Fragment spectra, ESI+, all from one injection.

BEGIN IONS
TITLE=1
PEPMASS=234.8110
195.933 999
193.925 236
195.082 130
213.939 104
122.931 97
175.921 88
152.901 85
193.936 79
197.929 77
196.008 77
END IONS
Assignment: Reads as inorganic or metal-containing ion. (p = 0.65). Retention 8.8 min.

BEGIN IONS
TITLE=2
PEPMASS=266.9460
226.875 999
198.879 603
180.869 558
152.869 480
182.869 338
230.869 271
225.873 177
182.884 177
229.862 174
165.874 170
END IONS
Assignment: Reads as inorganic or metal-containing ion. (p = 0.65). Retention 8.8 min.

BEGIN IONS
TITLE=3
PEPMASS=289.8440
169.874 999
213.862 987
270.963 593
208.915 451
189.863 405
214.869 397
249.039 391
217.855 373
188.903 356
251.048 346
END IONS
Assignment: Reads as inorganic or metal-containing ion. (p = 0.65). Retention 8.8 min.

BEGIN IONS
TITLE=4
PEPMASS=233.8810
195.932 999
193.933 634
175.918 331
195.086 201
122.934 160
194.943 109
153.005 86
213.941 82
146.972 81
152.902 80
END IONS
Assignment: Reads as inorganic or metal-containing ion. (p = 0.65). Retention 8.9 min.

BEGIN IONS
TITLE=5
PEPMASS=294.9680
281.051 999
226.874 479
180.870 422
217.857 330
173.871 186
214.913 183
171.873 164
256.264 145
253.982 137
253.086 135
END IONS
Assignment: Reads as inorganic or metal-containing ion. (p = 0.65). Retention 8.9 min.

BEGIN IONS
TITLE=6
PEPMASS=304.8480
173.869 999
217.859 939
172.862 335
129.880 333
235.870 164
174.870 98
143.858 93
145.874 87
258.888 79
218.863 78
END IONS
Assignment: Reads as inorganic or metal-containing ion. (p = 0.80). Retention 8.9 min.

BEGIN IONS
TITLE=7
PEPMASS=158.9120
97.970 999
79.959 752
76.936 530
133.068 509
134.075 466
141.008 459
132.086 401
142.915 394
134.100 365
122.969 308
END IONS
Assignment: Reads as inorganic or metal-containing ion. (p = 0.65). Retention 8.9 min.

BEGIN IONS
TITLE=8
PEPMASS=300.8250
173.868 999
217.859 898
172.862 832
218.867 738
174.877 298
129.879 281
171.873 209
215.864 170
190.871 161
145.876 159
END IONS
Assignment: Reads as inorganic or metal-containing ion. (p = 0.80). Retention 8.9 min.

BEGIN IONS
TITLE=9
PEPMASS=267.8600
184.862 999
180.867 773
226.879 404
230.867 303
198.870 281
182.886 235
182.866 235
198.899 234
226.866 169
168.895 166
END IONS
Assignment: Reads as inorganic or metal-containing ion. (p = 0.65). Retention 8.9 min.

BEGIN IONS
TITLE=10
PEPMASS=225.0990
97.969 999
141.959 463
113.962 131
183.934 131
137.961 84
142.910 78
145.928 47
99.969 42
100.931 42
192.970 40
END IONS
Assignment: Reads as inorganic or metal-containing ion. (p = 0.80). Retention 8.9 min.

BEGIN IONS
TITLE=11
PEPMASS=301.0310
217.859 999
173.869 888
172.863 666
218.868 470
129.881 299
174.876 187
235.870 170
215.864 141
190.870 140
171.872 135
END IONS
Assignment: Reads as inorganic or metal-containing ion. (p = 0.80). Retention 8.9 min.

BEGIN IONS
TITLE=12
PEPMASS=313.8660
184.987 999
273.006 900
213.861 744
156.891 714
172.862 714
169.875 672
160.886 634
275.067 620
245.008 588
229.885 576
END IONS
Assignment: Reads as inorganic or metal-containing ion. (p = 0.65). Retention 8.9 min.

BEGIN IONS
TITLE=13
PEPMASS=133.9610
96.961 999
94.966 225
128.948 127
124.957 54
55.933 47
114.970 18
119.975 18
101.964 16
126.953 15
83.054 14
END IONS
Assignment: Reads as inorganic or metal-containing ion. (p = 0.80). Retention 9.0 min.

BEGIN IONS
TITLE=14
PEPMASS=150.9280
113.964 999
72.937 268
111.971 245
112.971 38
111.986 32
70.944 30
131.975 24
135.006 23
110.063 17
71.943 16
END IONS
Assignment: Reads as inorganic or metal-containing ion. (p = 0.80). Retention 9.0 min.

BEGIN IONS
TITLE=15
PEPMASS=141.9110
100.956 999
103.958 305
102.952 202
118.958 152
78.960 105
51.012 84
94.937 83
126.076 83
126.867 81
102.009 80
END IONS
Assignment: Reads as inorganic or metal-containing ion. (p = 0.80). Retention 9.0 min.

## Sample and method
Acquired on: Xevo TQ MS
Run details: run type: blank
Data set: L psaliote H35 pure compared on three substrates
Tags: Hyperparasite fungi
